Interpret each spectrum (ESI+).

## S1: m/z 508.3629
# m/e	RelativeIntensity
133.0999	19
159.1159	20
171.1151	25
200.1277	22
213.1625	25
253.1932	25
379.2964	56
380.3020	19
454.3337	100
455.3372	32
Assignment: C29H50NO6+; most likely C29H49NO6 as [M+H]+. No structure assigned. Elutes at 7.6 min.

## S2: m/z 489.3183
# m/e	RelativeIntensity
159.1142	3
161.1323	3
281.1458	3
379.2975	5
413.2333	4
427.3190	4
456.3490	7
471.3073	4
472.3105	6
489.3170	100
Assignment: Best ion formula, uncertain: C27H46NaO6+. This scan alone may not settle the call. Elutes at 7.6 min.

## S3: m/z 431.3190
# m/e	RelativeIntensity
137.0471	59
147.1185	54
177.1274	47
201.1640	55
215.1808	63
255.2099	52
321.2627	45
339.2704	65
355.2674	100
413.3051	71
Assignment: No confident formula. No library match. Elutes at 7.7 min.

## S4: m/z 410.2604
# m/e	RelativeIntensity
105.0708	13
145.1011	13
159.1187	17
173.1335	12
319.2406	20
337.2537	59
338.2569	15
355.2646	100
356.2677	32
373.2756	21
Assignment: Small ions: 145.1011 C11H13+. No confident formula. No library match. Elutes at 7.7 min.

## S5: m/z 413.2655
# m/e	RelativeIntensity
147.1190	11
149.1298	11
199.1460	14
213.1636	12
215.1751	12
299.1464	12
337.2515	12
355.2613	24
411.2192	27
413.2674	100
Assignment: C24H38NaO4+; most likely C24H38O4 as [M+Na]+. No structure assigned. Elutes at 7.8 min.

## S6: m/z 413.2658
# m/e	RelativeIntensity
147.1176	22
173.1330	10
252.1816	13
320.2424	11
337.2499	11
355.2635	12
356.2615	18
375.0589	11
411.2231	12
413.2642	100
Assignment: C24H38NaO4+; most likely C24H38O4 as [M+Na]+. No structure assigned. Elutes at 7.8 min.

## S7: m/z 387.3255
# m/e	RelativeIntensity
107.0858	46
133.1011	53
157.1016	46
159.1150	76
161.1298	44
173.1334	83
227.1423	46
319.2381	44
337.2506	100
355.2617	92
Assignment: Ion formula C26H43O2+; adduct and structure open. This scan alone may not settle the call. Elutes at 7.9 min.

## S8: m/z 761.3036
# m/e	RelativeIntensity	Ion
241.1331	15	C15H17N2O+
255.1443	9
299.1369	54	C17H19N2O3+
300.1444	10	C14H22NO6+
355.2646	13
437.1921	12
457.1535	9	C18H25N4O10+
474.1898	16	C28H28NO6+
475.1699	100	C23H27N2O9+
476.1756	15
Assignment: Best ion formula, uncertain: C39H45N4O12+. Elutes at 8.0 min.
Structure candidates for C39H44N4O12 [M+H]+, most likely first: mono(glucosyluronic acid)bilirubin, C=CC1=C(C)C(=Cc2[nH]c(Cc3[nH]c(C=C4NC(=O)C(C)=C4C=C)c(C)c3CCC(=O)OC3OC(C(=O)O)C(O)C(O)C3O)c(CCC(=O)O)c2C)NC1=O, p=0.15 | Bilirubin glucuronide, C=CC1=C(C)C(=Cc2[nH]c(Cc3[nH]c(C=C4NC(=O)C(C)=C4C=C)c(C)c3CCC(=O)O)c(CCC(=O)OC3OC(C(=O)O)C(O)C(O)C3O)c2C)NC1=O, p=0.13 | C=CC1=C(C)C(=CC2=NC(Cc3[nH]c(C=C4NC(=O)C(C)=C4C=C)c(C)c3CCC(=O)OC3OC(C(=O)O)C(O)C(O)C3O)C(CCC(=O)O)=C2C)NC1=O, p=0.07 | C=CC1=C(C)C(=Cc2[nH]c(Cc3[nH]c(C=C4NC(=O)C(C)=C4C=C)c(C)c3CCC(=O)OC3C(O)C(O)OC(C(=O)O)C3O)c(CCC(=O)O)c2C)NC1=O, p=0.06 | C=CC1=C(C)C(=Cc2[nH]c(Cc3[nH]c(C=C4NC(=O)C(C)=C4C=C)c(C)c3CCC(=O)O)c(CCC(=O)OC3C(O)OC(C(=O)O)C(O)C3O)c2C)NC1=O, p=0.05 | other, p=0.54

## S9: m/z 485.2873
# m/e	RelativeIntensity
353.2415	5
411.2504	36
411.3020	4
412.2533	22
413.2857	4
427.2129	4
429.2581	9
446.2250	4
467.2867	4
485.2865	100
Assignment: Best ion formula, uncertain: C27H42NaO6+. Elutes at 8.1 min.

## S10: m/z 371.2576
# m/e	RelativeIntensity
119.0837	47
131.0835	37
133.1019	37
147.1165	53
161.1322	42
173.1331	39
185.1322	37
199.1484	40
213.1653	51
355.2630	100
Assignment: Ion formula C24H35O3+; adduct and structure open. Elutes at 8.1 min.

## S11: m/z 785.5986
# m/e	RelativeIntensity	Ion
161.1321	10	C12H17+
175.1476	11	C13H19+
195.1378	11	C12H19O2+
215.1793	10	C16H23+
247.1688	10	C16H23O2+
275.2004	14	C18H27O2+
339.2679	20	C24H35O+
357.2830	100
358.2836	95	C24H38O2+•
359.2850	14
Assignment: Ion formula C48H81O8+; adduct and structure open. Class: Steroids and steroid derivatives. Elutes at 8.2 min.
Structure candidates for C24H40O4 [2M+H]+, most likely first: Deoxycholic acid, CC(CCC(=O)O)C1CCC2C3CCC4CC(O)CCC4(C)C3CC(O)C12C, p=0.30 | ChenoDeoxyCholic acid, CC(CCC(=O)O)C1CCC2C3C(O)CC4CC(O)CCC4(C)C3CCC12C, p=0.13 | Hyodeoxycholic acid, CC(CCC(=O)O)C1CCC2C3CC(O)C4CC(O)CCC4(C)C3CCC12C, p=0.05 | CC(CCC(=O)O)C1CCC2C3CCC4CC(O)CCC4(C)C3C(O)CC12C, p=0.04 | 1beta,3alpha-Dihydroxy-5beta-cholan-24-oic Acid, CC(CCC(=O)O)C1CCC2C3CCC4CC(O)CC(O)C4(C)C3CCC12C, p=0.03 | other, p=0.45

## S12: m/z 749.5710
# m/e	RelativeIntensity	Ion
141.0874	8
147.1143	8
193.1199	9
201.1601	9
215.1793	10	C16H23+
243.2113	8	C18H27+
261.1817	8
339.2646	18
357.2775	100	C24H37O2+
358.2813	39
Assignment: Best ion formula, uncertain: C48H77O6+. This scan alone may not settle the call. Elutes at 8.2 min.

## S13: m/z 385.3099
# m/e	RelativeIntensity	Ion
145.1007	41	C11H13+
147.1169	43	C11H15+
159.1145	39
187.1476	37	C14H19+ (C12H22O2 lost)
199.1478	40	C15H19+ (C11H22O2 lost)
213.1616	47
239.1773	40	C18H23+ (C8H18O2 lost)
241.1969	38
365.3177	39
367.2978	100	C26H39O+ (H2O lost)
Assignment: C26H41O2+; most likely C26H44O4 as [M+H-2H2O]+. No structure assigned. Class: Steroids and steroid derivatives. This scan alone may not settle the call. Elutes at 8.4 min.
Structure candidates for C26H44O4 [M+H-2H2O]+, most likely first: CCC(=O)CCC(C)C1CCC2C3C(O)CC4CC(O)CCC4(C)C3CC(O)C12C, p=0.41 | CC(=O)CCC(C)C1CCC2C3C(O)CC4(C)CC(O)CCC4(C)C3CC(O)C12C, p=0.05 | other, p=0.54

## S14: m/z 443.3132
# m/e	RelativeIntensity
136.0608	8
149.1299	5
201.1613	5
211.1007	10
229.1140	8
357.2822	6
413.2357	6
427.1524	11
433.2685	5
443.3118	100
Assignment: Best ion formula, uncertain: C26H44NaO4+. Elutes at 8.5 min.

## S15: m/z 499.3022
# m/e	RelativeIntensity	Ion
135.1149	4
159.1042	4
195.0020	6
353.2486	5	C24H33O2+ (C4H11NaO4 lost)
411.2508	40
412.2525	14
429.2634	9	C26H37O5+ (C2H7NaO lost)
455.3930	4
479.2819	5
499.3022	100	C28H44NaO6+ (precursor)
Assignment: Best ion formula, uncertain: C28H44NaO6+. Elutes at 8.6 min.

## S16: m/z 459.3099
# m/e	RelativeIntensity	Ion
225.1278	23	C16H17O+
231.1742	27	C16H23O+
261.1472	27	C16H21O3+ (C12H22O2 lost)
311.2008	26	C21H27O2+ (C7H16O3 lost)
325.2513	23	C23H33O+ (C5H10O4 lost)
335.2350	100
336.2414	25
353.2456	97	C24H33O2+ (C4H10O3 lost)
354.2473	38
371.2586	29	C24H35O3+ (C4H8O2 lost)
Assignment: Ion formula C28H43O5+; adduct and structure open. Class: Steroids and steroid derivatives. Elutes at 8.6 min.

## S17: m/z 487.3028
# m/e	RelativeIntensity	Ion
355.2639	10	C24H35O2+ (C3H9NaO4 lost)
357.2675	4
413.2661	94
414.2697	31
431.2759	9
447.2390	6
487.3025	100	C27H44NaO6+ (precursor)
Assignment: C27H44NaO6+; most likely C27H44O6 as [M+Na]+. No structure assigned. Elutes at 8.6 min.

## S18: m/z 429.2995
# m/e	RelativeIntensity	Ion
119.0851	21	C9H11+
143.0849	11	C11H11+
145.1000	14	C11H13+
159.1162	13	C12H15+
185.1322	22	C14H17+
213.1632	11	C16H21+
227.1768	21
245.1535	11	C16H21O2+ (C11H20O2 lost)
355.2634	100	C24H35O2+ (C3H6O2 lost)
356.2681	20
Assignment: C27H41O4+; most likely C27H44O6 as [M+H-2H2O]+. No structure assigned. Class: Steroids and steroid derivatives. Elutes at 8.7 min.
Structure candidates for C27H44O6 [M+H-2H2O]+, most likely first: CCC(=O)OC1CCC2(C)C(C1)CC(O)C1C2CC(O)C2(C)C(C(C)CCC(=O)O)CCC12 (in silico), p=0.19 | other, p=0.81

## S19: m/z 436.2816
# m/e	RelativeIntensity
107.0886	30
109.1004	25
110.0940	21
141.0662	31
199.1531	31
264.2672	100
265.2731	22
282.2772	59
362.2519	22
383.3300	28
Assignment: Likely the lipid CerP 21:1;O2 (C21H42NO6P, [M+H]+). Elutes at 8.7 min.

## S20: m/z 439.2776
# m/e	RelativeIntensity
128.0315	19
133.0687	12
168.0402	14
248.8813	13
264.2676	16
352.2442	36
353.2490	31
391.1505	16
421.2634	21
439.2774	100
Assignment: Ion formula C21H40N2NaO6+; adduct and structure open. This ion alone may not settle the call. Elutes at 8.8 min.

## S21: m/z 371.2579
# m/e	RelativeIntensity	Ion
135.1180	23
161.0954	23	C11H13O+
173.0957	20	C12H13O+ (C12H22O2 lost)
175.1109	29	C12H15O+ (C12H20O2 lost)
177.1274	20	C12H17O+ (C12H18O2 lost)
199.1475	22	C15H19+ (C9H16O3 lost)
217.1579	20	C15H21O+ (C9H14O2 lost)
235.1691	74	C15H23O2+ (C9H12O lost)
353.2473	20	C24H33O2+ (H2O lost)
371.2572	100	C24H35O3+ (precursor)
Assignment: [M+H]+ of C24H34O3, probably 3-oxochola-4,6-dien-24-oate, CC(CCC(=O)O)C1CCC2C3C=CC4=CC(=O)CCC4(C)C3CCC12C. Class: Steroids and steroid derivatives. Elutes at 9.1 min.
Structure candidates for C24H34O3 [M+H]+, most likely first: 3-oxochola-4,6-dien-24-oate, CC(CCC(=O)O)C1CCC2C3C=CC4=CC(=O)CCC4(C)C3CCC12C, p=0.84 | C=CCC1CC2=CC(=O)CCC2(C)C2CCC3(C)C(CC(=O)O)CCC3C12, p=0.03 | other, p=0.13

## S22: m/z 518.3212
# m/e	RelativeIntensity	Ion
104.1072	51	C5H14NO+
109.1016	20	C8H13+
146.9826	36
184.0737	18
313.2737	45	C19H37O3+
335.2540	19	C19H36NaO3+ (C5H14NO4P lost)
459.2449	100	C21H41NaO7P+ (C3H9N lost)
460.2536	26
461.2509	22
518.3140	18	C24H50NNaO7P+ (precursor)
Assignment: A weak lead: LPC 16:0, C24H50NO7P, [M+Na]+. Elutes at 9.1 min.

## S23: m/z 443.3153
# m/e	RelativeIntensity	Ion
133.1023	17
145.0996	15
157.0995	14
159.1164	17	C12H15+
213.1624	18	C16H21+
245.1522	20	C16H21O2+ (C12H22O2 lost)
247.1671	15	C16H23O2+ (C12H20O2 lost)
254.2018	19	C19H26+•
355.2628	100	C24H35O2+ (C4H8O2 lost)
356.2664	31
Assignment: Likely CC(CCC(=O)OCC=CCO)C1CCC2C3C(O)CC4CC(O)CCC4(C)C3CC(O)C12C or a close isomer (C28H46O6, [M+H-2H2O]+). Class: Steroids and steroid derivatives. Elutes at 9.2 min.
Structure candidates for C28H46O6 [M+H-2H2O]+, most likely first: CC(CCC(=O)OCC=CCO)C1CCC2C3C(O)CC4CC(O)CCC4(C)C3CC(O)C12C, p=0.43 | CCCC(=O)OC1CCC2(C)C(C1)CC(O)C1C2CC(O)C2(C)C(C(C)CCC(=O)O)CCC12 (in silico), p=0.05 | other, p=0.52

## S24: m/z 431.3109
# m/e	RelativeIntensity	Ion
106.0499	24	C3H8NO3+
116.0336	18	C4H6NO3+
137.1323	10	C10H17+
145.0603	100	C5H9N2O3+
163.0702	24	C5H11N2O4+
233.2253	13	C17H29+ (C5H14N2O6 lost)
251.2366	24	C17H31O+ (C5H12N2O5 lost)
252.2413	11
280.2632	40	C18H34NO+ (C4H9NO5 lost)
298.2756	10
Assignment: Tentatively N-3-hydroxy-13-methyl-hexadecanoyl glycyl-serine, CC(C)CCCCCCCCCCCC(O)CC(=O)NCC(=O)NC(CO)C(=O)O or a related isomer (C22H42N2O6, [M+H]+). Class: Carboxylic acids and derivatives. Elutes at 9.2 min.
Structure candidates for C22H42N2O6 [M+H]+, most likely first: N-3-hydroxy-13-methyl-hexadecanoyl glycyl-serine, CC(C)CCCCCCCCCCCC(O)CC(=O)NCC(=O)NC(CO)C(=O)O, p=0.63 | CCCCCCCCCCCCCCC(O)CC(=O)NCC(=O)NC(CO)C(=O)O (in silico), p=0.04 | other, p=0.33

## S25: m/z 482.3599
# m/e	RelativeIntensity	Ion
104.1069	100	C5H14NO+
105.1105	7
124.9994	56	C2H6O4P+
184.0732	97	C5H15NO4P+
185.0731	12
308.2962	11
309.2221	6
310.3066	6
329.1935	9
482.3577	77	C24H53NO6P+ (precursor)
Assignment: Likely the lipid LPC O-16:0 (C24H52NO6P, [M+H]+). Elutes at 9.3 min.

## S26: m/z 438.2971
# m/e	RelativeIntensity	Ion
98.9837	14	H4O4P+
140.0680	11
155.0101	18	C3H8O5P+
266.2836	100	C18H36N+ (C3H9O6P lost)
267.2863	17
284.2946	51	C18H38NO+ (C3H7O5P lost)
285.2940	9
364.2579	11	C18H39NO4P+ (C3H6O2 lost)
420.2876	10	C21H43NO5P+ (H2O lost)
438.2938	23	C21H45NO6P+ (precursor)
Assignment: A weak lead: LPE O-16:1, C21H44NO6P, [M+H]+. Elutes at 9.3 min.

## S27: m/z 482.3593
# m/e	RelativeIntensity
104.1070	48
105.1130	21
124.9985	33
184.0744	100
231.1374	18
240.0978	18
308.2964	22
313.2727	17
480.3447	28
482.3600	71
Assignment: Ion formula C24H53NO6P+; adduct and structure open. This scan alone may not settle the call. Elutes at 9.5 min.

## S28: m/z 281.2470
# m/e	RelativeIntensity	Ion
91.0532	48	C7H7+ (C11H26O2 lost)
95.0837	54
105.0692	82	C8H9+ (C10H24O2 lost)
107.0855	64	C8H11+ (C10H22O2 lost)
109.1006	100	C8H13+ (C10H20O2 lost)
133.1007	81	C10H13+ (C8H20O2 lost)
147.1172	95	C11H15+ (C7H18O2 lost)
149.1306	55
161.1326	78
175.1470	54
Assignment: C18H33O2+; most likely C18H32O2 as [M+H]+. No structure assigned. Elutes at 9.7 min.

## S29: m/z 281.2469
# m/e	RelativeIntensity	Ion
95.0853	78	C7H11+ (C11H22O2 lost)
105.0697	60	C8H9+ (C10H24O2 lost)
109.1011	97	C8H13+ (C10H20O2 lost)
119.0855	73	C9H11+ (C9H22O2 lost)
121.1009	48	C9H13+ (C9H20O2 lost)
133.1006	100	C10H13+ (C8H20O2 lost)
135.1155	44	C10H15+ (C8H18O2 lost)
147.1173	57	C11H15+ (C7H18O2 lost)
161.1335	39
189.1624	55
Assignment: C18H33O2+; most likely C18H32O2 as [M+H]+. No structure assigned. Elutes at 9.7 min.

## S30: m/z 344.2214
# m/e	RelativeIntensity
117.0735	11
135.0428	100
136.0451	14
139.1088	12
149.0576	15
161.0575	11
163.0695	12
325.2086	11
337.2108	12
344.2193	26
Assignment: Ion formula C21H30NO3+; adduct and structure open. Elutes at 9.8 min.

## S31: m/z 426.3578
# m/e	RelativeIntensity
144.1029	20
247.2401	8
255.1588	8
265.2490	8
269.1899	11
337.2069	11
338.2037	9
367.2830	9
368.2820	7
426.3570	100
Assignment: Ion formula C25H48NO4+; adduct and structure open. This scan alone may not settle the call. Elutes at 9.8 min.

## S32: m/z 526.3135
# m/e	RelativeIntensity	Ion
98.9839	6	H4O4P+
106.0509	5
155.0094	16	C3H8O5P+
173.0195	13	C3H10O6P+
184.0729	100	C5H15NO4P+
185.0762	8
301.1345	4
341.3044	84	C21H41O3+ (C3H8NO6P lost)
342.3098	23
354.2986	13	C21H40NO3+ (C3H9O6P lost)
Assignment: A weak lead: LPS 18:0, C24H48NO9P, [M+H]+. Elutes at 10.0 min.

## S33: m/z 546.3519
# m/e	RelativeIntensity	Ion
104.1077	42
121.0665	14
146.9804	27	C2H5NaO4P+
291.2245	12
319.2426	14
341.3006	25
487.2784	100	C23H45NaO7P+ (C3H9N lost)
488.2844	35
510.0941	18
546.3506	26	C26H54NNaO7P+ (precursor)
Assignment: A weak lead: LPC 18:0, C26H54NO7P, [M+Na]+. Elutes at 10.1 min.

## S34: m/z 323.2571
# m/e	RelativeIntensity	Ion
95.0849	71	C7H11+
107.0851	56	C8H11+
121.1010	60	C9H13+
135.1154	100	C10H15+ (C8H21NaO3 lost)
149.1317	64	C11H17+ (C7H19NaO3 lost)
153.1251	41	C8H18NaO+ (C10H18O2 lost)
191.1787	40
247.2426	93	C18H31+ (H5NaO3 lost)
306.2774	40
323.2547	45	C18H36NaO3+ (precursor)
Assignment: Best ion formula, uncertain: C18H36NaO3+. Elutes at 10.3 min.
Structure candidates for C18H36O3 [M+Na]+, most likely first: 18-hydroxyoctadecanoic acid, O=C(O)CCCCCCCCCCCCCCCCCO, p=0.24 | 10(S)-Hydroxyoctadecanoic acid, CCCCCCCCC(O)CCCCCCCCC(=O)O, p=0.11 | 9-hydroxy-octadecanoate, CCCCCCCCCC(O)CCCCCCCC(=O)O, p=0.04 | 11-Hydroxystearic acid, CCCCCCCC(O)CCCCCCCCCC(=O)O, p=0.04 | other, p=0.57

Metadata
The study covers: Homo sapiens, Rattus norvegicus
Mass spectrometer: maXis
Preparation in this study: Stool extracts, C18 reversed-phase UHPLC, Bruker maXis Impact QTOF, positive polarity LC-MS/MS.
Material: stool
Method: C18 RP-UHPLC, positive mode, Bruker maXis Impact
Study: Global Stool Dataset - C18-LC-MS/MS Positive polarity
